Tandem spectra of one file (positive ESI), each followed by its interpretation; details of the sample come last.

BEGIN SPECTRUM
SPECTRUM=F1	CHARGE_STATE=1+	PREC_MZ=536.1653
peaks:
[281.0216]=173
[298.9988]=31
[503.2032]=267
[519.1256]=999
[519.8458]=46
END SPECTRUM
Reads as siloxane background ion. A better scan would help confirm this. (p = 0.93). It comes off at 2.5 min.

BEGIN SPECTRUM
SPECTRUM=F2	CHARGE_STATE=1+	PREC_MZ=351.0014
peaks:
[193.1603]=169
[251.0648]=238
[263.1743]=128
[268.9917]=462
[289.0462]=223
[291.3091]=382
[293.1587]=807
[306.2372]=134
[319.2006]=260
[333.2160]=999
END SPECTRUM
Probably not a sample metabolite as such: salt cluster ion, C8H12O8Na5+. A better scan would help confirm this. (p = 0.76). It comes off at 3.4 min.

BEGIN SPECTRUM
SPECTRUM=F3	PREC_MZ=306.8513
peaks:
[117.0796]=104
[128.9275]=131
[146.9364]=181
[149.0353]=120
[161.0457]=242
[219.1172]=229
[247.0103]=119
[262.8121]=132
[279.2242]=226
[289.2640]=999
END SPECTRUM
Reads as inorganic or metal-containing ion. A better scan would help confirm this. (p = 0.78). It comes off at 1.6 min.

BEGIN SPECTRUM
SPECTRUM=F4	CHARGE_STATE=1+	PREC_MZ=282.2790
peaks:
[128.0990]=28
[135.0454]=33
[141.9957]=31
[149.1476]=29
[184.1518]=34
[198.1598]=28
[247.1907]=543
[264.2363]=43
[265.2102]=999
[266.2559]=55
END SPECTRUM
Ion formula probably C18H36NO+. Some main peaks are unassigned, so the spectrum may be mixed. It comes off at 2.1 min.

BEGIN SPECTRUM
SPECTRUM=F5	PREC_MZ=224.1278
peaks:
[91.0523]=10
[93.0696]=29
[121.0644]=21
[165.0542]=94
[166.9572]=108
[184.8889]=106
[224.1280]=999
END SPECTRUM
Ion formula probably C12H18NO3+. A better scan would help confirm this. It comes off at 1.8 min.

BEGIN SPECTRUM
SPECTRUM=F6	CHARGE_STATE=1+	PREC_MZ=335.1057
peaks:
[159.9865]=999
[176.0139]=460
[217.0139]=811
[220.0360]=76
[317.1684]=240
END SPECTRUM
Ion formula probably C16H19N2O4S+. A better scan would help confirm this. It comes off at 2.7 min.

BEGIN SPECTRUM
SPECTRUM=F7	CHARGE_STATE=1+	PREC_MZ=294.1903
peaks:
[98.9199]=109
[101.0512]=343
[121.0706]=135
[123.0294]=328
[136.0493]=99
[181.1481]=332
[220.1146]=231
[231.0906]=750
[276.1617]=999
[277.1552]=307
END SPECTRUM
Ion formula probably C13H28NO6+. A better scan would help confirm this. Some main peaks are unassigned, so the spectrum may be mixed. It comes off at 3.2 min.

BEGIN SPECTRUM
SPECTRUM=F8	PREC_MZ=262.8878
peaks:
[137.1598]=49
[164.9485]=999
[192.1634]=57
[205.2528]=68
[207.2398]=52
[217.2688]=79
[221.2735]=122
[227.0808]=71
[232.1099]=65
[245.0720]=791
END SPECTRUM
Reads as inorganic or metal-containing ion. A better scan would help confirm this. (p = 0.78). It comes off at 2.6 min.

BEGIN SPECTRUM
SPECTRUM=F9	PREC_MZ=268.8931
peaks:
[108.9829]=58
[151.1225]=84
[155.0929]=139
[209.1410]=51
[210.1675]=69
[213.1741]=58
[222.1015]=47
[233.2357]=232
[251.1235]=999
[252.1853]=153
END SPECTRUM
Reads as inorganic or metal-containing ion. A better scan would help confirm this. (p = 0.77). It comes off at 2.0 min.

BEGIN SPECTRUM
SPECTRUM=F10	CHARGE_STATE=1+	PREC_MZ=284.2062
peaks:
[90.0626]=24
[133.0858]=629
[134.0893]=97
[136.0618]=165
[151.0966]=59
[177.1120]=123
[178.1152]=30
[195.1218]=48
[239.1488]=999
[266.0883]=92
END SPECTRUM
Ion formula probably C12H30NO6+. (p = 0.68). It comes off at 3.0 min.
Candidates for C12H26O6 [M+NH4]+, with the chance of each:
- 3,6,9,12,15-Pentaoxaheptadecan-1-ol, CCOCCOCCOCCOCCOCCO (0.11)
- other (0.89)
Peak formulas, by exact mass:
- 239.1488 C10H23O6+ loss of C2H7N
- 195.1218 C8H19O5+ loss of C4H11NO
- 151.0966 C6H15O4+
- 133.0858 C6H13O3+

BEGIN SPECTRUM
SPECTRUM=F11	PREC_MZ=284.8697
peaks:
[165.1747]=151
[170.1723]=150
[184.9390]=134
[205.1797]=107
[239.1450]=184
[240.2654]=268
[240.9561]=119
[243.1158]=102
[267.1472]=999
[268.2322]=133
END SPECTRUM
Reads as inorganic or metal-containing ion. A better scan would help confirm this. (p = 0.78). It comes off at 1.5 min.

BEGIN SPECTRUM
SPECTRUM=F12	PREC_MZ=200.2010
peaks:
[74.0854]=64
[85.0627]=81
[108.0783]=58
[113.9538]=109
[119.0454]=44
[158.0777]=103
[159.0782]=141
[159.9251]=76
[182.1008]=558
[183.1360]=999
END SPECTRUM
The ion is C12H26NO+. A better scan would help confirm this. Some main peaks are unassigned, so the spectrum may be mixed. It comes off at 2.0 min.

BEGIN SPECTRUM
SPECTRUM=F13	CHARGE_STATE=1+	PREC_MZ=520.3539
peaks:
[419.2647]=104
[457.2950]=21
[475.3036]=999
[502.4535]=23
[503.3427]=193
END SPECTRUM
Ion formula probably C30H51NO4P+. A better scan would help confirm this. Some main peaks are unassigned, so the spectrum may be mixed. It comes off at 2.9 min.

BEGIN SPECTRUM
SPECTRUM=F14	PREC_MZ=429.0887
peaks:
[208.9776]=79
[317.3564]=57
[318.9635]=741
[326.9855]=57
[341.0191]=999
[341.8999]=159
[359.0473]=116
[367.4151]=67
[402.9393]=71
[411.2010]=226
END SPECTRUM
Reads as siloxane background ion. A better scan would help confirm this. (p = 0.93). It comes off at 2.0 min.

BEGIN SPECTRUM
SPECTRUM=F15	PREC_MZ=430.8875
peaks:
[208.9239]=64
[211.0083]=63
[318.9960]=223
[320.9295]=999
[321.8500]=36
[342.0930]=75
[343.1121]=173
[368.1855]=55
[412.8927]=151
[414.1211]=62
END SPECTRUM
Reads as inorganic or metal-containing ion. A better scan would help confirm this. (p = 0.78). It comes off at 2.5 min.

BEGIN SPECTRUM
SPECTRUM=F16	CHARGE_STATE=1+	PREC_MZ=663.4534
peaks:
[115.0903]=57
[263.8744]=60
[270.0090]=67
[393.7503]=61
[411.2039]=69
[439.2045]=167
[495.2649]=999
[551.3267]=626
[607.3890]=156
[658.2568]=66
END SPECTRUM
Likely Tris(2,4-di-tert-butylphenyl)phosphate, CC(C)(C)c1ccc(OP(=O)(Oc2ccc(C(C)(C)C)cc2C(C)(C)C)Oc2ccc(C(C)(C)C)cc2C(C)(C)C)c(C(C)(C)C)c1 or a close isomer (C42H63O4P, [M+H]+). (p = 0.74). It comes off at 1.9 min.
Candidates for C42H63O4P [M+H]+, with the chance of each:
- Tris(2,4-di-tert-butylphenyl)phosphate, CC(C)(C)c1ccc(OP(=O)(Oc2ccc(C(C)(C)C)cc2C(C)(C)C)Oc2ccc(C(C)(C)C)cc2C(C)(C)C)c(C(C)(C)C)c1 (0.39)
- tris(3,5-ditert-butylphenyl) phosphate, CC(C)(C)c1cc(OP(=O)(Oc2cc(C(C)(C)C)cc(C(C)(C)C)c2)Oc2cc(C(C)(C)C)cc(C(C)(C)C)c2)cc(C(C)(C)C)c1 (0.04)
- other (0.57)
Peak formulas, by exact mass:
- 607.3890 C38H56O4P+ loss of C4H8
- 551.3267 C34H48O4P+
- 495.2649 C30H40O4P+
- 439.2045 C26H32O4P+

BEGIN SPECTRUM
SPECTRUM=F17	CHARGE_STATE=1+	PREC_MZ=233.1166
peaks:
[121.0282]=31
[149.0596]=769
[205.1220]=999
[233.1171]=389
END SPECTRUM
[M+H-H2O]+ of C14H18O4; a weak lead is 5-(4-ethoxyphenyl)-3-methyl-5-oxopentanoic acid, CCOc1ccc(C(=O)CC(C)CC(=O)O)cc1 or something close to it. Class: Organooxygen compounds. (p = 0.52). It comes off at 3.2 min.
Candidates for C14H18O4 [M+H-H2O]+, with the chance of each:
- 5-(4-ethoxyphenyl)-3-methyl-5-oxopentanoic acid, CCOc1ccc(C(=O)CC(C)CC(=O)O)cc1 (0.29)
- other (0.71)
Peak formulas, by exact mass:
- 233.1171 precursor
- 205.1220 C13H17O2+ loss of CO
- 149.0596 C9H9O2+ loss of C5H8O

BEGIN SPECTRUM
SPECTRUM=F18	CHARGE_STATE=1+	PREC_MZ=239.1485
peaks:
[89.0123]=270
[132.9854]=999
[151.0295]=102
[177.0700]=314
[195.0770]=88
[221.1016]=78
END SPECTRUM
The ion is C10H23O6+. A better scan would help confirm this. Some main peaks are unassigned, so the spectrum may be mixed. It comes off at 3.0 min.

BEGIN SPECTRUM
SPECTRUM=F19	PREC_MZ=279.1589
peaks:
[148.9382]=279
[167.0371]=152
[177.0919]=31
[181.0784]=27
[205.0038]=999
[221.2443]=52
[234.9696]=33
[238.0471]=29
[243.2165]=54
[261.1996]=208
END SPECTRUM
Ion formula probably C16H23O4+. A better scan would help confirm this. Some main peaks are unassigned, so the spectrum may be mixed. It comes off at 2.3 min.

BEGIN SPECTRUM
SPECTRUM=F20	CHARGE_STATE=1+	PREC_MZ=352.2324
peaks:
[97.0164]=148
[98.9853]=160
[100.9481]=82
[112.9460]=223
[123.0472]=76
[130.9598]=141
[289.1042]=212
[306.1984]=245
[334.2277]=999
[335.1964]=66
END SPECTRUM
The ion is C16H34NO7+. A better scan would help confirm this. Some main peaks are unassigned, so the spectrum may be mixed. It comes off at 3.0 min.

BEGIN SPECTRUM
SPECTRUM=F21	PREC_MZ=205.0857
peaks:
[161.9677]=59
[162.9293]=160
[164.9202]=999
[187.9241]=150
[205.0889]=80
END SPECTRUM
Reads as inorganic or metal-containing ion. (p = 0.80). It comes off at 2.4 min.

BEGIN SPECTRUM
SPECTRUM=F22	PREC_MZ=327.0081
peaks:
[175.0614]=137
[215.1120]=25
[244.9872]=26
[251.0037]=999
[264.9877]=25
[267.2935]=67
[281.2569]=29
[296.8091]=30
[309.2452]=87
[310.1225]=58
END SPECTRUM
Ion formula probably C9H19Cl3O4P+. A better scan would help confirm this. Some main peaks are unassigned, so the spectrum may be mixed. It comes off at 1.9 min.

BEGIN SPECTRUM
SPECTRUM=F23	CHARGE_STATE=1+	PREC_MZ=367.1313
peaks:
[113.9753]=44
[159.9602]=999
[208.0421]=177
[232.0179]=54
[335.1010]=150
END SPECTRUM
The ion is C17H23N2O5S+. A better scan would help confirm this. Some main peaks are unassigned, so the spectrum may be mixed. It comes off at 3.0 min.

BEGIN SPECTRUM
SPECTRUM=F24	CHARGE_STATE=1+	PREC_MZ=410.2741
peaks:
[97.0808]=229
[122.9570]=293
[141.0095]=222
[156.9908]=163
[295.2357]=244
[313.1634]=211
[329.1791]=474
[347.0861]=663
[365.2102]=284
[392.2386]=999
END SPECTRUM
Ion formula probably C19H40NO8+. A better scan would help confirm this. Some main peaks are unassigned, so the spectrum may be mixed. It comes off at 3.1 min.

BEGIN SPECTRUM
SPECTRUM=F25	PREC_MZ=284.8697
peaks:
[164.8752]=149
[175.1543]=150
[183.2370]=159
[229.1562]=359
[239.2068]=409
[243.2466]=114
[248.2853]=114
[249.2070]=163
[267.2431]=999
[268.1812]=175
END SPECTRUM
Reads as inorganic or metal-containing ion. A better scan would help confirm this. (p = 0.78). It comes off at 2.7 min.

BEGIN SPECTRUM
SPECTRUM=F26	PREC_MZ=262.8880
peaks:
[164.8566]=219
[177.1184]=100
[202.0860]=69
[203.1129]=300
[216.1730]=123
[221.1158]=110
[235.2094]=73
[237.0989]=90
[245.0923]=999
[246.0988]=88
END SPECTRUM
Reads as inorganic or metal-containing ion. A better scan would help confirm this. (p = 0.78). It comes off at 1.6 min.

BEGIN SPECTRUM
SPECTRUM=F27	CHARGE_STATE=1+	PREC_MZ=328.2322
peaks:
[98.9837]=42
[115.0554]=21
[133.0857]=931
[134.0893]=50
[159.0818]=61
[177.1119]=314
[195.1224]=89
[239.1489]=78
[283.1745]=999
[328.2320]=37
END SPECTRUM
Ion C14H34NO7+, likely [M+NH4]+ of C14H30O7; structure open. Class: Organooxygen compounds. (p = 0.81). It comes off at 3.0 min.
Candidates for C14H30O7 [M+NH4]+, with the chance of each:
- CCOCCOCCOCCOCCOCCOCCO (0.47)
- other (0.53)
Peak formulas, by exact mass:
- 328.2320 precursor
- 283.1745 C12H27O7+ loss of C2H7N
- 239.1489 C10H23O6+ loss of C4H11NO
- 195.1224 C8H19O5+
- 177.1119 C8H17O4+
- 133.0857 C6H13O3+

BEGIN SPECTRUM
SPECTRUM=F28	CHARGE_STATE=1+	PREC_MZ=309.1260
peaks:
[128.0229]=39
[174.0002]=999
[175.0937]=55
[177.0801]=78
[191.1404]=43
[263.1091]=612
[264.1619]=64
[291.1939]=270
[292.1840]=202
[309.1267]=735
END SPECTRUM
The ion is C15H21N2O3S+. A better scan would help confirm this. Some main peaks are unassigned, so the spectrum may be mixed. It comes off at 2.9 min.

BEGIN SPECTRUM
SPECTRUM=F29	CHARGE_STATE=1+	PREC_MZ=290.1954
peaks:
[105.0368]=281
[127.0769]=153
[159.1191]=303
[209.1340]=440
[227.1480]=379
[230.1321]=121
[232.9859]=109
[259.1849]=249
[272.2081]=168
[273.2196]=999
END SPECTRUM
Ion formula probably C14H28NO5+. A better scan would help confirm this. It comes off at 3.3 min.

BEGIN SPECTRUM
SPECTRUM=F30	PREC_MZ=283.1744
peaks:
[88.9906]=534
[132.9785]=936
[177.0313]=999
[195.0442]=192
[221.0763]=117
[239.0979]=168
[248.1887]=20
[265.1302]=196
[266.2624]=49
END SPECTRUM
The ion is C12H27O7+. A better scan would help confirm this. Some main peaks are unassigned, so the spectrum may be mixed. It comes off at 3.3 min.

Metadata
Source: Homo sapiens
Instrument: LTQ Orbitrap Velos
Study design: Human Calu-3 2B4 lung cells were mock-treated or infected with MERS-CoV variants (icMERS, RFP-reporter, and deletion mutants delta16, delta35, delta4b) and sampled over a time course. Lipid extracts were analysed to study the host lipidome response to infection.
Treatment: mock infection
Material: Calu-3 2B4 cells
Method: lipidomics, positive mode
Time: 0 hours
Study: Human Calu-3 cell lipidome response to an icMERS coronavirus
